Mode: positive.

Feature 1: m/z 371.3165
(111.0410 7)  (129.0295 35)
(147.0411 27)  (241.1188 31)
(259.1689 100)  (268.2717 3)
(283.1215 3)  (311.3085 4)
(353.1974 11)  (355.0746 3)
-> Composition C22H43O4+; not identified further. This scan alone may not settle the call. Much of the strong signal is not assigned to this ion. Observed at 719 s.

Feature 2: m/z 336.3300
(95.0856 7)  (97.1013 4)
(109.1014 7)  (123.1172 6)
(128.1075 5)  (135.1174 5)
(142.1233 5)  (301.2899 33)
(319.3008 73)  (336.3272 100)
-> Fragments with one fitting formula: 135.1174 C10H15+, 128.1075 C7H14NO+, 123.1172 C9H15+, 109.1014 C8H13+, 97.1013 C7H13+, 95.0856 C7H11+. Observed at 724 s.

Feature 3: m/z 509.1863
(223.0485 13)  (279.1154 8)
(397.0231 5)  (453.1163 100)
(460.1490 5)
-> No annotation. Observed at 733 s.

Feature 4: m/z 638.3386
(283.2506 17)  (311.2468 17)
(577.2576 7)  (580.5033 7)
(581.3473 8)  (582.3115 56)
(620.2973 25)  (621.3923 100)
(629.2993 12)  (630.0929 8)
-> Ion formula probably C33H54NO7P2+. This ion alone may not settle the call. Observed at 739 s.

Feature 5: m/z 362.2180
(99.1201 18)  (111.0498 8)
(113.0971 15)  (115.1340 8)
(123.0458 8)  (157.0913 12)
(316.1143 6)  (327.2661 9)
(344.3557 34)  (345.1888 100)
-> Composition C17H32NO7+; not identified further. This scan alone may not settle the call. Observed at 743 s.

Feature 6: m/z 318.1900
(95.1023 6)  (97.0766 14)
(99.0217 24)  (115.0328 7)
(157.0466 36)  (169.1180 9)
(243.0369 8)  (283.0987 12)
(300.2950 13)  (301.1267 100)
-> Composition C15H28NO6+; not identified further. This scan alone may not settle the call. Much of the strong signal is not assigned to this ion. Observed at 743 s.

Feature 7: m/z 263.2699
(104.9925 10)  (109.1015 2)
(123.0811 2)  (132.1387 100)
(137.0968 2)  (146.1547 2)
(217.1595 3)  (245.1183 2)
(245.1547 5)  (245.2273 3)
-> Ion formula probably C14H35N2O2+. Observed at 744 s.
Assigned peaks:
- 132.1387 C7H18NO+

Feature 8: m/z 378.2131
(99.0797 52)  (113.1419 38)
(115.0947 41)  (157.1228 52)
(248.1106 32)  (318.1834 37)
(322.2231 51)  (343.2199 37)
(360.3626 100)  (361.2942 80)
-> Ion formula probably C17H32NO8+. This scan alone may not settle the call. Observed at 763 s.

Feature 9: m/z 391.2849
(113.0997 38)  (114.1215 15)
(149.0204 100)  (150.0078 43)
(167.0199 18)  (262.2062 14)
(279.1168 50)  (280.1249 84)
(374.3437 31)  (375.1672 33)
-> Ion formula probably C24H39O4+. Much of the strong signal is not assigned to this ion. Observed at 764 s.

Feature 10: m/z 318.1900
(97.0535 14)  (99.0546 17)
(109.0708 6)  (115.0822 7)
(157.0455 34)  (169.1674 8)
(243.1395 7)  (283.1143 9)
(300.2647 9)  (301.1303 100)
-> Composition C15H28NO6+; not identified further. This scan alone may not settle the call. Much of the strong signal is not assigned to this ion. Observed at 770 s.

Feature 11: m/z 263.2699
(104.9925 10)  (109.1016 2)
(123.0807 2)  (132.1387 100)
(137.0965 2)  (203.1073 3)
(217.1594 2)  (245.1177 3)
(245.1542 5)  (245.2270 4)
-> Ion formula probably C14H35N2O2+. Observed at 770 s.
Assigned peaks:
- 132.1387 C7H18NO+

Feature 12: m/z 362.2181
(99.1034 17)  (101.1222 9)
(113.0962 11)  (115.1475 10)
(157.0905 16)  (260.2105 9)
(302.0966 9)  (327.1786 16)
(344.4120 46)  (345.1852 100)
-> Composition C17H32NO7+; not identified further. This scan alone may not settle the call. Much of the strong signal is not assigned to this ion. Observed at 779 s.

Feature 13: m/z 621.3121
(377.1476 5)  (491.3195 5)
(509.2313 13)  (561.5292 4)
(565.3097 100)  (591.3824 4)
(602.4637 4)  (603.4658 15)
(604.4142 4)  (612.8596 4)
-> Composition C33H51O7P2+; not identified further. This scan alone may not settle the call. Much of the strong signal is not assigned to this ion. Observed at 788 s.

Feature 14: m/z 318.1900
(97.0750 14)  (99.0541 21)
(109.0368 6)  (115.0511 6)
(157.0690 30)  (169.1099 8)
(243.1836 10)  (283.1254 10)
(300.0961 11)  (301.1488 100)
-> Composition C15H28NO6+; not identified further. This scan alone may not settle the call. Much of the strong signal is not assigned to this ion. Observed at 815 s.

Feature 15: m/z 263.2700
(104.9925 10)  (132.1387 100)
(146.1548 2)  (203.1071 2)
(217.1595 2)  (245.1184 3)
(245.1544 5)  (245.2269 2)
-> Ion formula probably C14H35N2O2+. Observed at 822 s.
Assigned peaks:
- 132.1387 C7H18NO+

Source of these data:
Organism: Homo sapiens
MS platform: LTQ Velos ETD
Material: blood plasma
Method: LC-MS/MS lipidomics, positive mode
Project: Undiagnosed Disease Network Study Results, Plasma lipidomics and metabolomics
